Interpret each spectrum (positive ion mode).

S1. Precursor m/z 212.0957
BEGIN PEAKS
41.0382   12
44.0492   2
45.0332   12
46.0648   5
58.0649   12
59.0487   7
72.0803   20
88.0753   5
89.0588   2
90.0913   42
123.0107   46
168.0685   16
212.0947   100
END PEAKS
Ion formula C7H18NO4S+; adduct and structure open. Likely class: Organic sulfonic acids and derivatives. Observed at 3.3 min.
Peak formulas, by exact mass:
m/z 41.0382 C3H5+ (loss of C4H13NO4S)
m/z 44.0492 C2H6N+ (loss of C5H12O4S)
m/z 45.0332 C2H5O+ (loss of C5H13NO3S)
m/z 46.0648 C2H8N+ (loss of C5H10O4S)
m/z 58.0649 C3H8N+ (loss of C4H10O4S)
m/z 59.0487 C3H7O+ (loss of C4H11NO3S)
m/z 72.0803 C4H10N+ (loss of C3H8O4S)
m/z 88.0753 C4H10NO+ (loss of C3H8O3S)
m/z 89.0588 C4H9O2+ (loss of C3H9NO2S)
m/z 90.0913 C4H12NO+ (loss of C3H6O3S)
m/z 123.0107 C3H7O3S+ (loss of C4H11NO)
m/z 168.0685 C5H14NO3S+ (loss of C2H4O)
m/z 212.0947 C7H18NO4S+ (precursor)
Ranked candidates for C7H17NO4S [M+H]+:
C[N+](C)(CCO)CCCS(=O)(=O)[O-] 30%
none of these 70%

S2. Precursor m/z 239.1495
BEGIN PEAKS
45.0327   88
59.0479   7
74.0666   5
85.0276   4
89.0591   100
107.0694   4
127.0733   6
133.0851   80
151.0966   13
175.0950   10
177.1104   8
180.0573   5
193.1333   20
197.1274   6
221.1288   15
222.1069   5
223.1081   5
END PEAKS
Low-mass fragments fit 133.0851 C6H13O3+, 89.0591 C4H9O2+. No formula scored well. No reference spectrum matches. Observed at 5.0 min.

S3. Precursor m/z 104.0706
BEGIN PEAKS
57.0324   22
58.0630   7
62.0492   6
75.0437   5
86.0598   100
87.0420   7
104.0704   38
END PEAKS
[M+H]+ of C4H9NO2; a weak lead is 3-aminoisobutanoic acid, CC(CN)C(=O)O or something close to it. Observed at 3.0 min.
Peak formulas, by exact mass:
m/z 57.0324 C3H5O+ (loss of CH5NO)
m/z 75.0437 C3H7O2+ (loss of CH3N)
m/z 86.0598 C4H8NO+ (loss of H2O)
m/z 104.0704 C4H10NO2+ (precursor)
Ranked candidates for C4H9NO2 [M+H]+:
3-aminoisobutanoic acid, CC(CN)C(=O)O 40%
none of these 60%

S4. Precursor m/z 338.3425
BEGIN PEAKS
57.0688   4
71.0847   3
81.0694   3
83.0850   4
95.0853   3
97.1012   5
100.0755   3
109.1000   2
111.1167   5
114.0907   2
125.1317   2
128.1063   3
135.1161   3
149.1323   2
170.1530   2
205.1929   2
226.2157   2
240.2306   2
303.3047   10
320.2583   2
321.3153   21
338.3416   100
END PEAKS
Ion formula C22H44NO+; adduct and structure open. Likely class: Fatty Acyls. Observed at 3.7 min.
Peak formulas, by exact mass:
m/z 57.0688 C4H9+
m/z 71.0847 C5H11+
m/z 81.0694 C6H9+
m/z 83.0850 C6H11+
m/z 95.0853 C7H11+
m/z 97.1012 C7H13+
m/z 100.0755 C5H10NO+
m/z 109.1000 C8H13+
m/z 111.1167 C8H15+
m/z 114.0907 C6H12NO+
m/z 125.1317 C9H17+
m/z 128.1063 C7H14NO+
m/z 135.1161 C10H15+
m/z 149.1323 C11H17+ (loss of C11H27NO)
m/z 170.1530 C10H20NO+ (loss of C12H24)
m/z 226.2157 C14H28NO+ (loss of C8H16)
m/z 240.2306 C15H30NO+ (loss of C7H14)
m/z 303.3047 C22H39+ (loss of H2O + NH3)
m/z 338.3416 C22H44NO+ (precursor)

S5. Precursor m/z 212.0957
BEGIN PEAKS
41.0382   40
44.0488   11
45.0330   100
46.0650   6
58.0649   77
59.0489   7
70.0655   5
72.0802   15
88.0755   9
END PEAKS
[M]+ of C7H18NO4S, probably C[N+](C)(CCO)CCCS(=O)(=O)[O-]. Observed at 5.1 min.
Peak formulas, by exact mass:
m/z 41.0382 C3H5+ (loss of C4H13NO4S)
m/z 44.0488 C2H6N+ (loss of C5H12O4S)
m/z 45.0330 C2H5O+ (loss of C5H13NO3S)
m/z 46.0650 C2H8N+ (loss of C5H10O4S)
m/z 58.0649 C3H8N+ dimethyliminium
m/z 59.0489 C3H7O+ (loss of C4H11NO3S)
m/z 70.0655 C4H8N+ (loss of C3H10O4S)
m/z 72.0802 C4H10N+ (loss of C3H8O4S)
m/z 88.0755 C4H10NO+ (loss of C3H8O3S)
Ranked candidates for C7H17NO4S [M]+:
C[N+](C)(CCO)CCCS(=O)(=O)[O-] 81%
none of these 19%

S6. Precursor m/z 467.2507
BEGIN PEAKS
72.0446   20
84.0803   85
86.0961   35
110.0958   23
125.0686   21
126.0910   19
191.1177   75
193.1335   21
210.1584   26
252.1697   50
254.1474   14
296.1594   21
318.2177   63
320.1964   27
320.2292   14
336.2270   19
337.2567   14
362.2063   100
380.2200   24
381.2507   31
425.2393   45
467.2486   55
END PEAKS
Ion formula probably C22H35N4O7+. Observed at 5.2 min.
Peak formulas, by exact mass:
m/z 72.0446 C3H6NO+
m/z 84.0803 C5H10N+
m/z 86.0961 C5H12N+
m/z 110.0958 C7H12N+
m/z 126.0910 C7H12NO+
m/z 191.1177 C11H15N2O+
m/z 193.1335 C11H17N2O+
m/z 252.1697 C13H22N3O2+
m/z 296.1594 C14H22N3O4+ (loss of C8H13NO3)
m/z 320.1964 C17H26N3O3+ (loss of C5H9NO4)
m/z 336.2270 C18H30N3O3+ (loss of C4H5NO4)
m/z 362.2063 C19H28N3O4+ (loss of C3H7NO3)
m/z 381.2507 C21H35NO5+•
m/z 425.2393 C20H33N4O6+ (loss of C2H2O)
m/z 467.2486 C22H35N4O7+ (precursor)
Ranked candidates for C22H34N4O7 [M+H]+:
CC(=O)NC(CCCCN=c1ccn(CCCCC(NC(C)=O)C(=O)O)c(C)c1O)C(=O)O 11%
none of these 89%

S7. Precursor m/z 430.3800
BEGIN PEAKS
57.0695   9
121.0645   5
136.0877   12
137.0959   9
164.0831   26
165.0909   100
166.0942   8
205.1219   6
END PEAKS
Low-mass fragments fit 165.0909 C10H13O2+, 137.0959 C9H13O+, 57.0695 C4H9+. No formula scored well. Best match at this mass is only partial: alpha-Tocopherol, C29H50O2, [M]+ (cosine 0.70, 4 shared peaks). Observed at 3.5 min.

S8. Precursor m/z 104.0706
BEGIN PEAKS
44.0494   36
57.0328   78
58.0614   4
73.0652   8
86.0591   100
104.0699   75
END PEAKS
Tentatively 3-aminoisobutanoic acid, CC(CN)C(=O)O (C4H9NO2, [M+H]+). Observed at 5.2 min.
Peak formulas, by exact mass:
m/z 44.0494 C2H6N+ (loss of C2H4O2)
m/z 57.0328 C3H5O+ (loss of CH5NO)
m/z 86.0591 C4H8NO+ (loss of H2O)
m/z 104.0699 C4H10NO2+ (precursor)
Ranked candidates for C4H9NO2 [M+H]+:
3-aminoisobutanoic acid, CC(CN)C(=O)O 67%
none of these 33%

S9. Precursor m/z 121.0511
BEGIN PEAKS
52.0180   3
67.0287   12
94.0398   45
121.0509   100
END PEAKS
[M+H]+ of C5H4N4, probably Purine, c1ncc2nc[nH]c2n1. Observed at 4.6 min.
Peak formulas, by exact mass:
m/z 52.0180 C3H2N+ (loss of C2H3N3)
m/z 67.0287 C3H3N2+ (loss of C2H2N2)
m/z 94.0398 C4H4N3+ (loss of HCN)
m/z 121.0509 C5H5N4+ (precursor)
Ranked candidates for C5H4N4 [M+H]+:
Purine, c1ncc2nc[nH]c2n1 86%
none of these 14%

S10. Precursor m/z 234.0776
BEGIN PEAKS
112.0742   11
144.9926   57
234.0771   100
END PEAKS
C7H17NNaO4S+; most likely C7H17NO4S as [M+Na]+. No structure assigned. Likely class: Organic sulfonic acids and derivatives. Observed at 3.0 min.
Peak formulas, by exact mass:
m/z 144.9926 C3H6NaO3S+ (loss of C4H11NO)
m/z 234.0771 C7H17NNaO4S+ (precursor)
Ranked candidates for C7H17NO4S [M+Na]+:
C[N+](C)(CCO)CCCS(=O)(=O)[O-] 32%
none of these 68%

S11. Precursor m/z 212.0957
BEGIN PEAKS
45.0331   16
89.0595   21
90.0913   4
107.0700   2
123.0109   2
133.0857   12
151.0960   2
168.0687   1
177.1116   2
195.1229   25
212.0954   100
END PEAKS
Ion formula C7H18NO4S+; adduct and structure open. Likely class: Organic sulfonic acids and derivatives. Observed at 5.6 min.
Peak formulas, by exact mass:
m/z 45.0331 C2H5O+ (loss of C5H13NO3S)
m/z 89.0595 C4H9O2+ (loss of C3H9NO2S)
m/z 90.0913 C4H12NO+ (loss of C3H6O3S)
m/z 107.0700 C4H11O3+ (loss of C3H7NOS)
m/z 123.0109 C3H7O3S+ (loss of C4H11NO)
m/z 133.0857 C6H13O3+ (loss of CH5NOS)
m/z 151.0960 C6H15O4+ (loss of CH3NS)
m/z 168.0687 C5H14NO3S+ (loss of C2H4O)
m/z 212.0954 C7H18NO4S+ (precursor)

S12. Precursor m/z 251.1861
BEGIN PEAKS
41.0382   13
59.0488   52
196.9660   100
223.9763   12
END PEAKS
Ion formula probably C12H27O5+. A better scan would help confirm this. Much of the strong signal is not assigned to this ion. Observed at 4.1 min.

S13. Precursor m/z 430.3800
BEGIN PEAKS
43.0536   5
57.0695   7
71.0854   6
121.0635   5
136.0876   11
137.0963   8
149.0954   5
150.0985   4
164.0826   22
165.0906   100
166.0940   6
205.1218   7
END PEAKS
Low-mass fragments fit 165.0906 C10H13O2+, 71.0854 C5H11+, 57.0695 C4H9+. No formula scored well. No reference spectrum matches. Observed at 3.9 min.

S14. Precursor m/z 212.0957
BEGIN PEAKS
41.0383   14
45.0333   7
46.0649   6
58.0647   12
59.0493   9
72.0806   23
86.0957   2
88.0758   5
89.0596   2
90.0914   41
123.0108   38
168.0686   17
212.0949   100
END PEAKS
Ion formula C7H18NO4S+; adduct and structure open. Likely class: Organic sulfonic acids and derivatives. Observed at 2.6 min.
Peak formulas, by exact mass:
m/z 41.0383 C3H5+ (loss of C4H13NO4S)
m/z 45.0333 C2H5O+ (loss of C5H13NO3S)
m/z 46.0649 C2H8N+ (loss of C5H10O4S)
m/z 58.0647 C3H8N+ (loss of C4H10O4S)
m/z 59.0493 C3H7O+ (loss of C4H11NO3S)
m/z 72.0806 C4H10N+ (loss of C3H8O4S)
m/z 86.0957 C5H12N+ (loss of C2H6O4S)
m/z 88.0758 C4H10NO+ (loss of C3H8O3S)
m/z 89.0596 C4H9O2+ (loss of C3H9NO2S)
m/z 90.0914 C4H12NO+ (loss of C3H6O3S)
m/z 123.0108 C3H7O3S+ (loss of C4H11NO)
m/z 168.0686 C5H14NO3S+ (loss of C2H4O)
m/z 212.0949 C7H18NO4S+ (precursor)
Ranked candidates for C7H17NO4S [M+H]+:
C[N+](C)(CCO)CCCS(=O)(=O)[O-] 30%
none of these 70%

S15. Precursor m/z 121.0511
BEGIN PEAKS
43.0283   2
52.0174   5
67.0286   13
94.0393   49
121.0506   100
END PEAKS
[M+H]+ of C5H4N4, probably Purine, c1ncc2nc[nH]c2n1. Observed at 3.7 min.
Peak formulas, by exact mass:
m/z 52.0174 C3H2N+ (loss of C2H3N3)
m/z 67.0286 C3H3N2+ (loss of C2H2N2)
m/z 94.0393 C4H4N3+ (loss of HCN)
m/z 121.0506 C5H5N4+ (precursor)
Ranked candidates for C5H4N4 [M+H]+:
Purine, c1ncc2nc[nH]c2n1 86%
none of these 14%

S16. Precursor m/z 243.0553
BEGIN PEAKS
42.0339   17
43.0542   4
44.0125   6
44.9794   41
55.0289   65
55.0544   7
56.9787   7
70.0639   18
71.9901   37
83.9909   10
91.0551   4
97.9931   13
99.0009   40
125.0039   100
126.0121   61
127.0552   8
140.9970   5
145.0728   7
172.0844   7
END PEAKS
Tentatively CON=C(C(=O)NCC=O)c1csc(N)n1 (C8H10N4O3S, [M+H]+). Observed at 5.7 min.
Peak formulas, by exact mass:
m/z 42.0339 C2H4N+
m/z 43.0542 C3H7+
m/z 44.0125 CH2NO+ (loss of C7H9N3O2S)
m/z 44.9794 CHS+ (loss of C7H10N4O3)
m/z 55.0289 C2H3N2+ (loss of C6H8N2O3S)
m/z 55.0544 C4H7+ (loss of C4H4N4O3S)
m/z 56.9787 C2HS+ (loss of C6H10N4O3)
m/z 71.9901 C2H2NS+ (loss of C6H9N3O3)
m/z 83.9909 C3H2NS+ (loss of C5H9N3O3)
m/z 97.9931 C3H2N2S+•
m/z 99.0009 C3H3N2S+ (loss of C5H8N2O3)
m/z 125.0039 C4H3N3S+•
m/z 126.0121 C4H4N3S+ (loss of C4H7NO3)
Ranked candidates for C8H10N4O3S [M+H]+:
CON=C(C(=O)NCC=O)c1csc(N)n1 66%
none of these 34%

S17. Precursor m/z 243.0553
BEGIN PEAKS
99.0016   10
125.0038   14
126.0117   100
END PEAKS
[M+H]+ of C8H10N4O3S, probably CON=C(C(=O)NCC=O)c1csc(N)n1. Likely class: Azoles. Observed at 6.5 min.
Peak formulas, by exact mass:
m/z 99.0016 C3H3N2S+ (loss of C5H8N2O3)
m/z 125.0038 C4H3N3S+•
m/z 126.0117 C4H4N3S+ (loss of C4H7NO3)
Ranked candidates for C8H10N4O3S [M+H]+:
CON=C(C(=O)NCC=O)c1csc(N)n1 72%
none of these 28%

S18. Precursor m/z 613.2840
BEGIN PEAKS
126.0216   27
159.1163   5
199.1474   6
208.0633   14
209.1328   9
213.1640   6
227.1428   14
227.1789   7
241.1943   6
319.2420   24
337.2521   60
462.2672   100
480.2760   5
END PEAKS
[M+NH4]+ of C26H45NO10S2; a weak lead is 3-Sulfocholyltaurine, CC(CCC(=O)NCCS(=O)(=O)O)C1CCC2C3C(O)CC4CC(OS(=O)(=O)O)CCC4(C)C3CC(O)C12C or something close to it. Likely class: Steroids and steroid derivatives. Observed at 4.4 min.
Peak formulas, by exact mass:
m/z 126.0216 C2H8NO3S+
m/z 159.1163 C12H15+
m/z 199.1474 C15H19+
m/z 208.0633 C7H14NO4S+
m/z 209.1328 C16H17+
m/z 213.1640 C16H21+
m/z 227.1428 C16H19O+
m/z 227.1789 C17H23+
m/z 241.1943 C18H25+
m/z 319.2420 C24H31+
m/z 337.2521 C24H33O+
m/z 462.2672 C22H40NO9+ (loss of C4H9NOS2)
Ranked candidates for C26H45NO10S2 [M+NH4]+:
3-Sulfocholyltaurine, CC(CCC(=O)NCCS(=O)(=O)O)C1CCC2C3C(O)CC4CC(OS(=O)(=O)O)CCC4(C)C3CC(O)C12C 20%
CC(CCC(=O)NCCS(=O)(=O)O)C1CCC2C3C(OS(=O)(=O)O)CC4CC(O)CCC4(C)C3CC(O)C12C 10%
none of these 70%

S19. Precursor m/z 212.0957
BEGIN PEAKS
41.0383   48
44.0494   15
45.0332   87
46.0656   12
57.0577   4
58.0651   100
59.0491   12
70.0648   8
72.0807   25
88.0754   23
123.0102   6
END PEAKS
[M]+ of C7H18NO4S, probably C[N+](C)(CCO)CCCS(=O)(=O)[O-]. Likely class: Organic sulfonic acids and derivatives. Observed at 6.2 min.
Peak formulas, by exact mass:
m/z 41.0383 C3H5+ (loss of C4H13NO4S)
m/z 44.0494 C2H6N+ (loss of C5H12O4S)
m/z 45.0332 C2H5O+ (loss of C5H13NO3S)
m/z 46.0656 C2H8N+ (loss of C5H10O4S)
m/z 58.0651 C3H8N+ dimethyliminium
m/z 59.0491 C3H7O+ (loss of C4H11NO3S)
m/z 70.0648 C4H8N+ (loss of C3H10O4S)
m/z 72.0807 C4H10N+ (loss of C3H8O4S)
m/z 88.0754 C4H10NO+ (loss of C3H8O3S)
m/z 123.0102 C3H7O3S+ (loss of C4H11NO)
Ranked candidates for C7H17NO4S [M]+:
C[N+](C)(CCO)CCCS(=O)(=O)[O-] 81%
none of these 19%

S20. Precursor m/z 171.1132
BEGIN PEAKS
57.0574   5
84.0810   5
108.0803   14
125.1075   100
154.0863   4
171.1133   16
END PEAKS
C8H15N2O2+; most likely C8H14N2O2 as [M+H]+. No structure assigned. Likely class: Carboxylic acids and derivatives. Observed at 5.8 min.
Peak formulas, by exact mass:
m/z 84.0810 C5H10N+ (loss of C3H5NO2)
m/z 108.0803 C7H10N+ (loss of CH5NO2)
m/z 125.1075 C7H13N2+ (loss of CH2O2)
m/z 154.0863 C8H12NO2+ (loss of NH3)
m/z 171.1133 C8H15N2O2+ (precursor)

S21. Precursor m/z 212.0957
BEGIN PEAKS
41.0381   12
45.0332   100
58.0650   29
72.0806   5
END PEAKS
[M]+ of C7H18NO4S, probably C[N+](C)(CCO)CCCS(=O)(=O)[O-]. Likely class: Organic sulfonic acids and derivatives. Observed at 4.7 min.
Peak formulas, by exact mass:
m/z 41.0381 C3H5+ (loss of C4H13NO4S)
m/z 45.0332 C2H5O+ (loss of C5H13NO3S)
m/z 58.0650 C3H8N+ dimethyliminium
m/z 72.0806 C4H10N+ (loss of C3H8O4S)
Ranked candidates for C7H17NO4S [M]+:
C[N+](C)(CCO)CCCS(=O)(=O)[O-] 78%
none of these 22%

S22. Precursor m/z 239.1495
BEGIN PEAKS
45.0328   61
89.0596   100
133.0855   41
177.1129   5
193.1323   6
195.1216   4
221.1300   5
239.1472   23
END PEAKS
Tentatively pentaethylene glycol, OCCOCCOCCOCCOCCO (C10H22O6, [M+H]+). Likely class: Organooxygen compounds. Observed at 4.5 min.
Peak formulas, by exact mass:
m/z 45.0328 C2H5O+ (loss of C8H18O5)
m/z 89.0596 C4H9O2+ (loss of C6H14O4)
m/z 133.0855 C6H13O3+ (loss of C4H10O3)
m/z 195.1216 C8H19O5+ (loss of C2H4O)
m/z 239.1472 C10H23O6+ (precursor)
Ranked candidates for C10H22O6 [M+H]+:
pentaethylene glycol, OCCOCCOCCOCCOCCO 54%
none of these 46%

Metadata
Species: Mus musculus
Mass spectrometer: Agilent 6545 series quadrupole
Strain: C57BL/6
Time: day 8
Mouse group: A
Material: feces
Title: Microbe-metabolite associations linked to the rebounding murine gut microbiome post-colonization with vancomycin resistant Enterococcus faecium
